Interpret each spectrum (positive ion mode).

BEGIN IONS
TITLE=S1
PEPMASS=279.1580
149.0233 100 C8H5O3+
261.2187 49
95.0852 35 C7H11+
109.1012 31 C8H13+
137.0964 31 C9H13O+
261.1640 28
261.0591 25
243.2146 21
191.1041 21
123.1164 20 C9H15+
259.8184 16
261.2569 15
151.1489 15 C11H19+
237.1224 14
END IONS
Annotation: Likely formula C16H22O4 ([M+H]+, ion C16H23O4+). Likely class: Benzene and substituted derivatives. Retention 76.9 min.
Candidates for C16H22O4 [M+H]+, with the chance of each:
Dibutyl phthalate, CCCCOC(=O)c1ccccc1C(=O)OCCCC, p=9%
Octyl hydrogen phthalate, CCCCCCCCOC(=O)c1ccccc1C(=O)O, p=4%
other, p=87%

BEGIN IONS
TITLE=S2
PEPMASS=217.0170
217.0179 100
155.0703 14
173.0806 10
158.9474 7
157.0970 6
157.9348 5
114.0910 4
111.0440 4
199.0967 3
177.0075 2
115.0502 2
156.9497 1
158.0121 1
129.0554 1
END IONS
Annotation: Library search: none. Formula: undetermined. By mass alone: 129.0554 C6H9O3+, 111.0440 C6H7O2+. Retention 76.0 min.

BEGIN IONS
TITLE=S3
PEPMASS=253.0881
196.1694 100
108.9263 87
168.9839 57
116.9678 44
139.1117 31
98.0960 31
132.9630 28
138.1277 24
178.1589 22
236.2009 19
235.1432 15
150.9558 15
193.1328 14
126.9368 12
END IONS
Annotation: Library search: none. Formula: undetermined. By mass alone: 139.1117 C9H15O+. Retention 76.7 min.

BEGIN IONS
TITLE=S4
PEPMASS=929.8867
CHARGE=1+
257.2478 100 C16H33O2+
97.1011 85 C7H13+
111.1168 55 C8H15+
95.0854 35 C7H11+
109.1011 28 C8H13+
265.2528 27 C18H33O+
247.2425 27 C18H31+
929.8853 27 C61H117O5+ precursor
135.1170 23 C10H15+
577.5190 22 C37H69O4+
149.1328 22 C11H17+
123.1168 20 C9H15+
121.1013 19 C9H13+
125.1327 18 C9H17+
END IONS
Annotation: Likely formula C61H116O5 ([M+H]+, ion C61H117O5+). Retention 74.2 min.

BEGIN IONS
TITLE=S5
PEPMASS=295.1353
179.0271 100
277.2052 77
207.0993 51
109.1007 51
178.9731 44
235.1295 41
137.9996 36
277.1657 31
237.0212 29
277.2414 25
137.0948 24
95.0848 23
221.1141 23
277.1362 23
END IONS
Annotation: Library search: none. Formula: undetermined. By mass alone: 109.1007 C8H13+, 95.0848 C7H11+. Retention 76.7 min.

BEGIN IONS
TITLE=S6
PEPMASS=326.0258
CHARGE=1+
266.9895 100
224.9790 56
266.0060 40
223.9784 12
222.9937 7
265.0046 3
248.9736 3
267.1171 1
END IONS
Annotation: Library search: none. Formula candidates: C12H12N3O4S2+ (score 0.28, explains 87%). Losses from the precursor: C2H4O2 to 266.0060. Retention 76.4 min.

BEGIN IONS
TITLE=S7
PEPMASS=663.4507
551.3278 100 C34H48O4P+
495.2654 78 C30H40O4P+
607.3902 47 C38H56O4P+ (loss of C4H8)
663.4548 7 C42H64O4P+ precursor
439.2032 6 C26H32O4P+
356.3886 5
338.3786 1
END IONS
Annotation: Tentatively Tris(2,4-di-tert-butylphenyl)phosphate, CC(C)(C)c1ccc(OP(=O)(Oc2ccc(C(C)(C)C)cc2C(C)(C)C)Oc2ccc(C(C)(C)C)cc2C(C)(C)C)c(C(C)(C)C)c1 (C42H63O4P, [M+H]+). Likely class: Organic phosphoric acids and derivatives. Retention 74.9 min.
Candidates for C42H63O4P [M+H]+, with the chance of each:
Tris(2,4-di-tert-butylphenyl)phosphate, CC(C)(C)c1ccc(OP(=O)(Oc2ccc(C(C)(C)C)cc2C(C)(C)C)Oc2ccc(C(C)(C)C)cc2C(C)(C)C)c(C(C)(C)C)c1, p=54%
tris(3,5-ditert-butylphenyl) phosphate, CC(C)(C)c1cc(OP(=O)(Oc2cc(C(C)(C)C)cc(C(C)(C)C)c2)Oc2cc(C(C)(C)C)cc(C(C)(C)C)c2)cc(C(C)(C)C)c1, p=4%
other, p=42%

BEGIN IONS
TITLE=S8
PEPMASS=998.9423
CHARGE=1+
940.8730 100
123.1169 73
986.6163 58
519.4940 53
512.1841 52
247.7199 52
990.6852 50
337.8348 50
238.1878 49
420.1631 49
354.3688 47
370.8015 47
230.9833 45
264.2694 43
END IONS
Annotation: Likely formula C65H123NO5 ([M+H]+, ion C65H124NO5+). Retention 74.5 min.

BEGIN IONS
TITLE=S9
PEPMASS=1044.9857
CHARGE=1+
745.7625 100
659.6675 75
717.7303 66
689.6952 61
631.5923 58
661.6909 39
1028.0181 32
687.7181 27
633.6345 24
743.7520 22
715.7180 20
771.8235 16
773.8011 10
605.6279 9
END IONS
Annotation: Ion formula probably C67H130NO6+. Retention 74.8 min.

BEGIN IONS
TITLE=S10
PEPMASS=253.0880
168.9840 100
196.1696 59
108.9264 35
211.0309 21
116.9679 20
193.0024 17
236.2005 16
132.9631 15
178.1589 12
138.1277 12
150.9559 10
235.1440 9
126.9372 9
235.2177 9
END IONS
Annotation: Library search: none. Formula: undetermined. Retention 75.7 min.

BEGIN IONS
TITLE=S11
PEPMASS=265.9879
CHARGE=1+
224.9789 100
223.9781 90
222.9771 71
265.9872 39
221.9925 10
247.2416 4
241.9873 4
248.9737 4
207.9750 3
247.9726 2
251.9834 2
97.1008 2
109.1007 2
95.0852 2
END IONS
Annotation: Likely inorganic or metal-containing ion. Retention 76.0 min.

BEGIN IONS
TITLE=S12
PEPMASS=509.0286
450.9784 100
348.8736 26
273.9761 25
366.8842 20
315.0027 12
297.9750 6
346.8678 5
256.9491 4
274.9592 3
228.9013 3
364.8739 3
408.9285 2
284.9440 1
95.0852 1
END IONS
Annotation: Likely inorganic or metal-containing ion. Retention 76.9 min.

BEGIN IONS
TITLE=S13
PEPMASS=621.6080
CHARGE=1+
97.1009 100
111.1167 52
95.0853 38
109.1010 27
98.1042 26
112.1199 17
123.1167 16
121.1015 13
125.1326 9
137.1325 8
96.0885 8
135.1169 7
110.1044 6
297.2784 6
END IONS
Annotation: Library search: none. Formula candidates: C43H77N2+ (score 0.10, explains 63%). By mass alone: 137.1325 C10H17+, 135.1169 C10H15+, 125.1326 C9H17+, 123.1167 C9H15+, 121.1015 C9H13+, 111.1167 C8H15+, 109.1010 C8H13+, 97.1009 C7H13+, 95.0853 C7H11+. Retention 73.7 min.

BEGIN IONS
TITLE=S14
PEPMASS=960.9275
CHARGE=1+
661.6121 100 C43H81O4+
577.5167 54 C37H69O4+
687.6266 53
605.5469 29
95.0853 28 C7H11+
659.5970 23
109.1012 16 C8H13+
97.1012 14 C7H13+
265.2533 12 C18H33O+
123.1165 11 C9H15+
603.5322 10
689.6443 10 C45H85O4+
149.1313 9
349.3407 9
END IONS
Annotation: Likely formula C62H118O5 ([M+NH4]+, ion C62H122NO5+). Retention 74.4 min.

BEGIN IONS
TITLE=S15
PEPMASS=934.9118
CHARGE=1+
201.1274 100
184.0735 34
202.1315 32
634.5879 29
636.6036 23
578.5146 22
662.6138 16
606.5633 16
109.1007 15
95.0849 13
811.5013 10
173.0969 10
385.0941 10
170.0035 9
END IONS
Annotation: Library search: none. Formula: undetermined. By mass alone: 109.1007 C8H13+, 95.0849 C7H11+. Retention 74.5 min.

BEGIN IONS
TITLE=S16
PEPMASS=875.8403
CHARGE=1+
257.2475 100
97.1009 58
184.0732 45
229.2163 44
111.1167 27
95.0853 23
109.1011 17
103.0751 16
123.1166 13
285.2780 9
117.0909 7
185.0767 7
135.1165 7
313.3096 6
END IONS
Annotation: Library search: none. Formula: undetermined. By mass alone: 135.1165 C10H15+, 123.1166 C9H15+, 111.1167 C8H15+, 109.1011 C8H13+, 97.1009 C7H13+, 95.0853 C7H11+. Retention 73.7 min.

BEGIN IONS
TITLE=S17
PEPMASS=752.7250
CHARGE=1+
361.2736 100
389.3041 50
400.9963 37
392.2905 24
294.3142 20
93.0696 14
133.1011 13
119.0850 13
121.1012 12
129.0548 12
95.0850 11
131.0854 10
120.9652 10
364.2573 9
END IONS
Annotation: Ion formula probably C51H94NO2+. A better scan would help confirm this. Retention 75.8 min.

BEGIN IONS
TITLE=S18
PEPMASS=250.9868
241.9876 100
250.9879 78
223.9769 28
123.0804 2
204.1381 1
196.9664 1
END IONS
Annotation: Likely inorganic or metal-containing ion. Retention 76.1 min.

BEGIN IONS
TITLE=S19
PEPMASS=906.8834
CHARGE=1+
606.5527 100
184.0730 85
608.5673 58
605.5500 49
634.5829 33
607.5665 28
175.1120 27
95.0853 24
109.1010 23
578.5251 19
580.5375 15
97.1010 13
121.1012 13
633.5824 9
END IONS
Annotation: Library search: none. Formula: undetermined. By mass alone: 121.1012 C9H13+, 109.1010 C8H13+, 97.1010 C7H13+, 95.0853 C7H11+. Retention 74.0 min.

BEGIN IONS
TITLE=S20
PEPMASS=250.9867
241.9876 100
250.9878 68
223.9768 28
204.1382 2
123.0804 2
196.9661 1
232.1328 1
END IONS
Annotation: Likely inorganic or metal-containing ion. Retention 75.1 min.

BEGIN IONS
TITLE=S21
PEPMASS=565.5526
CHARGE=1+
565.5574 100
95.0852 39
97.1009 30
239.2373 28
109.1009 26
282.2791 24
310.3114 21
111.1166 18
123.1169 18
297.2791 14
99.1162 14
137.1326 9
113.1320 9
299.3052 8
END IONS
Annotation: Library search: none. Formula candidates: C37H73O3+ (score 0.72, explains 70%). If right, neutral C37H72O3, [M+H]+. Assuming C37H73O3+: fragments: 297.2791 C19H37O2+, 239.2373 C16H31O+, 137.1326 C10H17+, 123.1169 C9H15+, 113.1320 C8H17+, 111.1166 C8H15+, 109.1009 C8H13+, 99.1162 C7H15+, 97.1009 C7H13+, 95.0852 C7H11+. Retention 73.7 min.

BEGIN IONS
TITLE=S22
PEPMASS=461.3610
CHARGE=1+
149.0233 100 C8H5O3+
109.1011 8 C8H13+
222.9761 7
123.0799 7 C8H11O+
195.0992 6
181.0822 6
443.3934 6
255.1191 6
179.0276 5
151.1152 5
387.2122 4
305.2625 4
278.8102 4
113.9334 4
END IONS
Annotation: Ion formula probably C29H49O4+. A better scan would help confirm this. Retention 76.3 min.

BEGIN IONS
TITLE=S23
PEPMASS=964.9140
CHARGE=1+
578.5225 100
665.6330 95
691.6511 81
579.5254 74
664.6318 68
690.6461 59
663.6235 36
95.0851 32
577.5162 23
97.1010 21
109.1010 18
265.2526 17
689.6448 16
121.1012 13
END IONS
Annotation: Ion formula probably C61H120NO6+. What was isolated is the M+2 isotope of that ion. Retention 73.8 min.

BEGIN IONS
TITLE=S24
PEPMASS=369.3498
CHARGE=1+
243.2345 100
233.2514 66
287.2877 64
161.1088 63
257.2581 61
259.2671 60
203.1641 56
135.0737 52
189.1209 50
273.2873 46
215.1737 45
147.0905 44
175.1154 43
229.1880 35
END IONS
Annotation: Ion formula C27H45+; adduct and structure open. A better scan would help confirm this. Much of the strong signal is not assigned to this ion. Retention 74.4 min.

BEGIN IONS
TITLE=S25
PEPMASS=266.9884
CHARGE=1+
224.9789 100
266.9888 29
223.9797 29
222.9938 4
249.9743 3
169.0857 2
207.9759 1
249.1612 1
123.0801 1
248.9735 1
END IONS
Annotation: Likely inorganic or metal-containing ion. Retention 75.0 min.

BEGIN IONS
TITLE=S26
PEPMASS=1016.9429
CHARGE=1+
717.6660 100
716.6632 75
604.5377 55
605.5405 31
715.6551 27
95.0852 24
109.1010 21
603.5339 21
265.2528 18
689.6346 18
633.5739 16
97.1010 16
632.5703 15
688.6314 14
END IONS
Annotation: Ion formula probably C65H124NO6+. What was isolated is the M+2 isotope of that ion. Retention 73.8 min.

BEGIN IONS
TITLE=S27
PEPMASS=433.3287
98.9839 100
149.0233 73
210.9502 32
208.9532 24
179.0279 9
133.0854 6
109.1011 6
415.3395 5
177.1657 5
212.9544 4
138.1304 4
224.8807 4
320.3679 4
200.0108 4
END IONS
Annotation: Ion formula probably C27H45O4+. Retention 76.7 min.

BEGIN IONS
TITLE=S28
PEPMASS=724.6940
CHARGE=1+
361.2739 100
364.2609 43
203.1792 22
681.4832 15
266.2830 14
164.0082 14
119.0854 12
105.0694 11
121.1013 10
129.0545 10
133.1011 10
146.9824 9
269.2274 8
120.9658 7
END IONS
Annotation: Ion formula probably C49H90NO2+. A better scan would help confirm this. Retention 75.1 min.

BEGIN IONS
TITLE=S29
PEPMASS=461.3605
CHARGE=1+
149.0232 100 C8H5O3+
255.1209 9
109.1009 8 C8H13+
137.1334 7 C10H17+
222.9767 7
95.0853 6 C7H11+
181.0847 6
121.1003 6 C9H13+
123.0418 6
100.1116 5
224.9786 5
223.9836 5
231.2645 5
180.0621 5
END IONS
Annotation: Likely formula C29H48O4 ([M+H]+, ion C29H49O4+). Likely class: Benzene and substituted derivatives. A better scan would help confirm this. Retention 75.3 min.
Candidates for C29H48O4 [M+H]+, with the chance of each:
1-O-decyl 2-O-undecyl benzene-1,2-dicarboxylate, CCCCCCCCCCCOC(=O)c1ccccc1C(=O)OCCCCCCCCCC, p=21%
2-henicosoxycarbonylbenzoic acid, CCCCCCCCCCCCCCCCCCCCCOC(=O)c1ccccc1C(=O)O, p=10%
other, p=69%

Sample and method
Sample origin: Homo sapiens
Instrument: LTQ Orbitrap Velos
Study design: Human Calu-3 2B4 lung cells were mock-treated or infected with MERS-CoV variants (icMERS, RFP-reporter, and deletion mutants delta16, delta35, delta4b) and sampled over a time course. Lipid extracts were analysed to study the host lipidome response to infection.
Material: Calu-3 2B4 cells
Method: lipidomics, positive mode
Time: 0 hours
Treatment: MERS-CoV expressing RFP infection
Data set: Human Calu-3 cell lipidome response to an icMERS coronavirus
